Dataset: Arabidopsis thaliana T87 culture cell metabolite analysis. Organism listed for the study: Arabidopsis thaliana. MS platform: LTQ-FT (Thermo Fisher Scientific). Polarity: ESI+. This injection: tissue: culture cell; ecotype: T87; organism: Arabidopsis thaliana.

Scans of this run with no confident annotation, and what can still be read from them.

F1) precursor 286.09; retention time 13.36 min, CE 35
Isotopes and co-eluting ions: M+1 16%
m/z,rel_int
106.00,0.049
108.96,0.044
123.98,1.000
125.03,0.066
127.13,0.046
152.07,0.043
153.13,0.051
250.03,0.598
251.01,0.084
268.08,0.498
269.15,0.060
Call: Ion formula probably C12H16NO7+. The call may need more than this one scan.

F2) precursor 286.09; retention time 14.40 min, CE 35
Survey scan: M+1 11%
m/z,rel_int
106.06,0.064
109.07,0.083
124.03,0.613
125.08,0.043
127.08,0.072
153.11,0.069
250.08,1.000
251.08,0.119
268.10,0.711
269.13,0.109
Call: Ion formula probably C12H16NO7+. The call may need more than this one scan.

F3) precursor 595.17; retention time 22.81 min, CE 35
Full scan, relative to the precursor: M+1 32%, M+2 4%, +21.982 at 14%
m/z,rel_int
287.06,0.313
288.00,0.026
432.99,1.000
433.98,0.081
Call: Ion formula probably C27H31O15+. The call may need more than this one scan.

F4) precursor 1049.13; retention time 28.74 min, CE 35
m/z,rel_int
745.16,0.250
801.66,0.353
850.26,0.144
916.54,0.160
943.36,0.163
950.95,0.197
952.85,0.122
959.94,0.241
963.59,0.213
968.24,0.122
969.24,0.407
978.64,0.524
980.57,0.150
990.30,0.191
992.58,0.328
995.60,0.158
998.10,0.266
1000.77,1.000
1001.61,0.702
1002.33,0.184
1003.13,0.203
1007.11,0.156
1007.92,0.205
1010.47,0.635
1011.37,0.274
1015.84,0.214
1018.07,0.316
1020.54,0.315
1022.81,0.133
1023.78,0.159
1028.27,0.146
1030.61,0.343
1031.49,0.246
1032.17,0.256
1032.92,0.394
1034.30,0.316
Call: Likely multiply charged ion. This ion alone may not settle the call. (p = 0.90) The spectrum may be mixed.

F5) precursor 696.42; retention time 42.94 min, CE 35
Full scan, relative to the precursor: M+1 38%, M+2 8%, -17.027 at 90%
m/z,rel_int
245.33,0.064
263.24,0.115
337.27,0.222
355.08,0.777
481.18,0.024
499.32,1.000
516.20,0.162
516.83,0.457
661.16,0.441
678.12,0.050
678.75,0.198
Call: Ion formula probably C37H59N3NaO8+. The call may need more than this one scan. (p = 0.56).
Possible structures for C37H59N3O8 [M+Na]+ (probability): Fusaristatin B, C=C1NC(=O)C(C)C(CCC(C)C(=O)C=CC(C)=CCCC(C)CCCCCC)OC(=O)C(CCCC(=O)O)NC(=O)C(C)CNC1=O: 0.26; none of these: 0.74

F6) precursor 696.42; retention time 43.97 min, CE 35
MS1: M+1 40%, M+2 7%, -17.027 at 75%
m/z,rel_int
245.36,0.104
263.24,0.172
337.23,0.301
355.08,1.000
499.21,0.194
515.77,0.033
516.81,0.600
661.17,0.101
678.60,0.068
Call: Ion formula probably C37H59N3NaO8+. The call may need more than this one scan. (p = 0.68).
Possible structures for C37H59N3O8 [M+Na]+ (probability): Fusaristatin B, C=C1NC(=O)C(C)C(CCC(C)C(=O)C=CC(C)=CCCC(C)CCCCCC)OC(=O)C(CCCC(=O)O)NC(=O)C(C)CNC1=O: 0.31; none of these: 0.69

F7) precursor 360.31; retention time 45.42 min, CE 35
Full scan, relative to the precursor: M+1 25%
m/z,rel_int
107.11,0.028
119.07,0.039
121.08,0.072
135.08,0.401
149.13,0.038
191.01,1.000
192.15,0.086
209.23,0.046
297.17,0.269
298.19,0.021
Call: Ion formula probably C20H42NO4+. The call may need more than this one scan.

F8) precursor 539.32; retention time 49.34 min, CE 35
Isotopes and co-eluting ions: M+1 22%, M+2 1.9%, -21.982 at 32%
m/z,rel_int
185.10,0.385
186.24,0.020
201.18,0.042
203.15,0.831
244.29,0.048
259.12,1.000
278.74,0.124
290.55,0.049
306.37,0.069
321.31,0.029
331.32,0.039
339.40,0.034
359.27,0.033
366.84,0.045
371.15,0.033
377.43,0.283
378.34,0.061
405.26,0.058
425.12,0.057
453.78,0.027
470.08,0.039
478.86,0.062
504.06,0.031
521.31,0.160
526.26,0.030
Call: Ion formula probably C29H47O9+. The call may need more than this one scan.
